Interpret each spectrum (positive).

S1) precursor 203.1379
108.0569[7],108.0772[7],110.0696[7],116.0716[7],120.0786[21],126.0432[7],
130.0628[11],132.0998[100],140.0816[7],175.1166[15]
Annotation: Unassigned. Retention time: 141 s.

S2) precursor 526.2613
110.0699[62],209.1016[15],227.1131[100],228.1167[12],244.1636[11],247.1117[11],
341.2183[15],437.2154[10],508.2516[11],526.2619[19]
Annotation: Tentatively CC(C)CC(NC(=O)CNC(=O)C(N)CCC(=O)O)C(=O)NC(Cc1cnc[nH]1)C(=O)NC(C)C(=O)O or a related isomer (C22H35N7O8, [M+H]+). Class: Polypeptides. Retention time: 153 s.
Peak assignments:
110.0699: C5H8N3+
341.2183: C16H29N4O4+
508.2516: C22H34N7O7+ (loss of H2O)
526.2619: C22H36N7O8+ (precursor)
Possible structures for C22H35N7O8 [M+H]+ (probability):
24% CC(C)CC(NC(=O)CNC(=O)C(N)CCC(=O)O)C(=O)NC(Cc1cnc[nH]1)C(=O)NC(C)C(=O)O
3% CCC(C)C(NC(=O)CNC(=O)C(N)CCC(=O)O)C(=O)NC(Cc1cnc[nH]1)C(=O)NC(C)C(=O)O (in silico)
73% none of these

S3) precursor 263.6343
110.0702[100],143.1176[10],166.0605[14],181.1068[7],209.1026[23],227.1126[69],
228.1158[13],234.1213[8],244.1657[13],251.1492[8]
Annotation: No annotation. Retention time: 155 s.

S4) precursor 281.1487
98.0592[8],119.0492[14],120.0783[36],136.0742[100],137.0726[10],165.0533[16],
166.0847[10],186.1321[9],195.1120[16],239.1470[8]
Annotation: C14H21N2O4+; most likely C14H20N2O4 as [M+H]+. No structure assigned. Retention time: 156 s.

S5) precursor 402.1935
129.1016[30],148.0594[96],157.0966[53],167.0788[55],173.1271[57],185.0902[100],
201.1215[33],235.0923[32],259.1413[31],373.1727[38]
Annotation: Unknown. Retention time: 162 s.

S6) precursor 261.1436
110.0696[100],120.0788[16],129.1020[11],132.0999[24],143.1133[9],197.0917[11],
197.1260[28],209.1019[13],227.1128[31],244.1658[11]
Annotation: Ion formula probably C11H21N2O5+. This scan alone may not settle the call. Retention time: 162 s.

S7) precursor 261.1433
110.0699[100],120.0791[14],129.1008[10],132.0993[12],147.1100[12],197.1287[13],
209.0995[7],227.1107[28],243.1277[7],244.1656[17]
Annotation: Ion formula probably C11H21N2O5+. This scan alone may not settle the call. Retention time: 164 s.

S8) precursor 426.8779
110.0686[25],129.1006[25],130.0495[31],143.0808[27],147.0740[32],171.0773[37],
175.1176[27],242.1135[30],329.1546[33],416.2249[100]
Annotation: Low-mass fragments fit 143.0808 C6H11N2O2+, 130.0495 C5H8NO3+. Retention time: 167 s.

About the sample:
Acquired on: maXis
Preparation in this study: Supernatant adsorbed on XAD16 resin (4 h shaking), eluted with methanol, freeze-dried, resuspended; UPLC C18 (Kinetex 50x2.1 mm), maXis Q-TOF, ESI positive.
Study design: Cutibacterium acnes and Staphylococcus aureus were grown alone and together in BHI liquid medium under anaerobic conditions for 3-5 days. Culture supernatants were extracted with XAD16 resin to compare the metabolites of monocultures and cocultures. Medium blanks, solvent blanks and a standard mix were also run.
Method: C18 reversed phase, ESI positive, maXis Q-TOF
Run type: medium control
Medium: BHI liquid medium
Dataset: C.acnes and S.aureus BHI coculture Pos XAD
